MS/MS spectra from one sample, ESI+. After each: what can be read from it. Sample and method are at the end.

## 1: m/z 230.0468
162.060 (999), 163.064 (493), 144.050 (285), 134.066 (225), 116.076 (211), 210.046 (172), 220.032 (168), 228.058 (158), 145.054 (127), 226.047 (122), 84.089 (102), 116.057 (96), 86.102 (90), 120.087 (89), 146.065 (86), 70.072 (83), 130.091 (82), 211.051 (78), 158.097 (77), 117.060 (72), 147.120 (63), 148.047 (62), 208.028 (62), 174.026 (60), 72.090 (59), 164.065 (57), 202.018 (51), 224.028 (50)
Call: Ion formula probably C7H13NNaO4S+. This ion alone may not settle the call. tR 2.6 min.

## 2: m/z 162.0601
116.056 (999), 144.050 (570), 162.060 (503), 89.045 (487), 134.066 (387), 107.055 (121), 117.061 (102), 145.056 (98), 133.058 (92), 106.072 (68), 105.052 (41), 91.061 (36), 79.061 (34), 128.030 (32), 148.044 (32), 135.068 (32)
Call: Ion formula probably C6H12NO2S+. This scan alone may not settle the call. tR 2.7 min.

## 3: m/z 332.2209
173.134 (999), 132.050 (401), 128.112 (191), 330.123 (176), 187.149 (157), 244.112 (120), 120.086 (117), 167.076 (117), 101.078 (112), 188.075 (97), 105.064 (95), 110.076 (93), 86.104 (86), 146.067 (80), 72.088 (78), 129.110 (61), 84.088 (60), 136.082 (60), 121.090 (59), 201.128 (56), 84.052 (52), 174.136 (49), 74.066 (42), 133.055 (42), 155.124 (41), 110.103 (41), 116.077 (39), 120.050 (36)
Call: Likely formula C15H29N3O5 ([M+H]+, ion C15H30N3O5+). tR 2.9 min.

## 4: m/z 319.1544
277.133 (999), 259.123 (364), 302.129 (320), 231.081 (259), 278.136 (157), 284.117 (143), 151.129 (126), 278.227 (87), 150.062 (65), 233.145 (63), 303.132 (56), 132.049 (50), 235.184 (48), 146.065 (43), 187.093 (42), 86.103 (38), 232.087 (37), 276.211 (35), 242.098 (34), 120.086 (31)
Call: Ion formula probably C14H19N6O3+. This scan alone may not settle the call. (p = 0.71). tR 2.8 min.
Fragment ions: 259.123 = C13H15N4O2+ (CH4N2O lost) | 277.133 = C13H17N4O3+ (CH2N2 lost) | 284.117 = C14H14N5O2+ (H2O + NH3 lost) | 302.129 = C14H16N5O3+ (NH3 lost)

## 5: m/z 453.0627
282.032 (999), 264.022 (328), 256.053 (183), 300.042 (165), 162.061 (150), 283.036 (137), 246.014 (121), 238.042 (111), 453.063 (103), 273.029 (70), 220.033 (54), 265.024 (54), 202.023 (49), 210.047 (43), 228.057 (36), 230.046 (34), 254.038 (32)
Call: Candidate ion formulas, none certain: C18H17N2O10S+ (score 0.22, explains 97%). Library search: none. tR 2.7 min.

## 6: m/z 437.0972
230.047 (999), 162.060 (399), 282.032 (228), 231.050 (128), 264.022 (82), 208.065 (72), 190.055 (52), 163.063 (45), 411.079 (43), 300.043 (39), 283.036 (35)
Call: Ion formula probably C20H18N2NaO8+. (p = 0.87). tR 2.6 min.
Fragment ions: 230.047 = C12H8NO4+ | 411.079 = C18H16N2NaO8+ (C2H2 lost)

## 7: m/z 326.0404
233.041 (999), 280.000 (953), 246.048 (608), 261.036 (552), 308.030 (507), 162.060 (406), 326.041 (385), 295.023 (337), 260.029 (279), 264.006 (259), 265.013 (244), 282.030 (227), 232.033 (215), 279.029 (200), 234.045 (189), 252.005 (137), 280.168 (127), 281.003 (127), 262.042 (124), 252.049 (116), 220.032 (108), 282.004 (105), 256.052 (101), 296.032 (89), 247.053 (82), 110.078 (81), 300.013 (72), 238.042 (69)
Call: Ion formula C11H12N5O3S2+; adduct and structure open. tR 2.7 min.

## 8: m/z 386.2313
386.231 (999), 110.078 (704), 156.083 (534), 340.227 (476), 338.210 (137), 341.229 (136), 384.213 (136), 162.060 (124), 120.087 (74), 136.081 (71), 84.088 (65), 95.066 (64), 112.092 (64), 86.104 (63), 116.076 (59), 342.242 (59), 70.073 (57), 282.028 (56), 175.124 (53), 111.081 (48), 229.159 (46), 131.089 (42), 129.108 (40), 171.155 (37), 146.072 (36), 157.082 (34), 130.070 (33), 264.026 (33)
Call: Ion formula probably C18H32N3O6+. This scan alone may not settle the call. tR 2.8 min.

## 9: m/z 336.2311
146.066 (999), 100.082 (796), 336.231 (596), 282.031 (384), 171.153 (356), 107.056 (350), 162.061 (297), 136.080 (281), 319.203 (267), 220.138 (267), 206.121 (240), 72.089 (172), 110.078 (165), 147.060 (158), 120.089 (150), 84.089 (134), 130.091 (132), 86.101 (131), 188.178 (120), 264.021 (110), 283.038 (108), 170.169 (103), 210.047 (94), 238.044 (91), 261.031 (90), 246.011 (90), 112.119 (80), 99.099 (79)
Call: Ion formula probably C18H30N3O3+. This scan alone may not settle the call. Some main peaks are unassigned, so the spectrum may be mixed. tR 2.8 min.

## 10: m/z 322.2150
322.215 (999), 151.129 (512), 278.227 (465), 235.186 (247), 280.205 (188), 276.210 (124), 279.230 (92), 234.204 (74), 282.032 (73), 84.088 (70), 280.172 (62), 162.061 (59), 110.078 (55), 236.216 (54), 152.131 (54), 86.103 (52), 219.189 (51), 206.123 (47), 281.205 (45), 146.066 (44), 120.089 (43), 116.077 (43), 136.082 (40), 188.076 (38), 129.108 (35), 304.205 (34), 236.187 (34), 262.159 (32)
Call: Precursor loses C2H2O to 280.205, CO2 to 278.227, CH2O2 to 276.210, C3H2O3 to 236.216. No confident formula. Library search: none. tR 2.8 min.

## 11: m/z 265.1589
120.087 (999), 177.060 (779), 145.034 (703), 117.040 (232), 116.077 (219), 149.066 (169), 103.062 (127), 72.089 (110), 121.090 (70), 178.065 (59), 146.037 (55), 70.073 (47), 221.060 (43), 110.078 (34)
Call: Likely formula C14H20N2O3 ([M+H]+, ion C14H21N2O3+). Some main peaks are unassigned, so the spectrum may be mixed. tR 2.8 min.

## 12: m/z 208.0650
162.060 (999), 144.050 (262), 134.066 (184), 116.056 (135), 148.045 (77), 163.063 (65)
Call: Likely formula C7H13NO4S ([M+H]+, ion C7H14NO4S+). Class: Carboxylic acids and derivatives. This scan alone may not settle the call. (p = 0.86). tR 2.6 min.
Fragment ions: 144.050 = C6H10NOS+ (CH2O2 + H2O lost) | 148.045 = C5H10NO2S+ (C2H4O2 lost) | 162.060 = C6H12NO2S+ (CH2O2 lost)

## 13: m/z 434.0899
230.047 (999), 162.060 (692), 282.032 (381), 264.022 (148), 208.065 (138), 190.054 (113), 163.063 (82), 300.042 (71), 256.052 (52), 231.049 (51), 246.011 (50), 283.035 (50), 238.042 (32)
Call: Candidate ion formulas, none certain: C15H20N3O10S+ (score 0.15, explains 100%). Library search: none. tR 2.7 min.

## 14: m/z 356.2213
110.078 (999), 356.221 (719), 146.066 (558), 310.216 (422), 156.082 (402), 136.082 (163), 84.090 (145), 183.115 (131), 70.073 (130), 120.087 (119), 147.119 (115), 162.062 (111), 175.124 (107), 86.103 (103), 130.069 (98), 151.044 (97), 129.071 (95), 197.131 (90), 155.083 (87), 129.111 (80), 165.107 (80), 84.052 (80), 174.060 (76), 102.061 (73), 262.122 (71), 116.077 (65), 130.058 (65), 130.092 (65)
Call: Precursor loses CH2O2 to 310.216. Small ions: 156.082 C11H10N+, 129.071 C10H9+. No confident formula. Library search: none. tR 2.9 min.

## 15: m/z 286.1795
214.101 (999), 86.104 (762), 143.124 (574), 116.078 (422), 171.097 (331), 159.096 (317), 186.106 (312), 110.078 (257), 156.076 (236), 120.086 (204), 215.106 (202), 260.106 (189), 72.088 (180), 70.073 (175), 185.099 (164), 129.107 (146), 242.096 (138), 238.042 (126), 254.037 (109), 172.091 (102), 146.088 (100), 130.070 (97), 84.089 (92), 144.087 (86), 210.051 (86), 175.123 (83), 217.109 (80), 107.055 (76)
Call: Likely formula C13H23N3O4 ([M+H]+, ion C13H24N3O4+). Some main peaks are unassigned, so the spectrum may be mixed. tR 2.9 min.

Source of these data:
Species: Mus musculus
Mass spectrometer: impact
Preparation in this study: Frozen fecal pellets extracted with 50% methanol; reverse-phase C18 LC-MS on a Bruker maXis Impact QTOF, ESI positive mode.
This injection: extract: 50% methanol; method: LC-MS C18 positive ESI, maXis Impact; time: day 3 post-infection; health: Chagas disease (infected); material: feces; treatment: Trypanosoma cruzi infection (CL+Luc); latitude and longitude as deposited: 32.84 N, 117.26 W; infection phase: post
Keywords: Chagas, fecal, Trypanosoma cruzi
Accession: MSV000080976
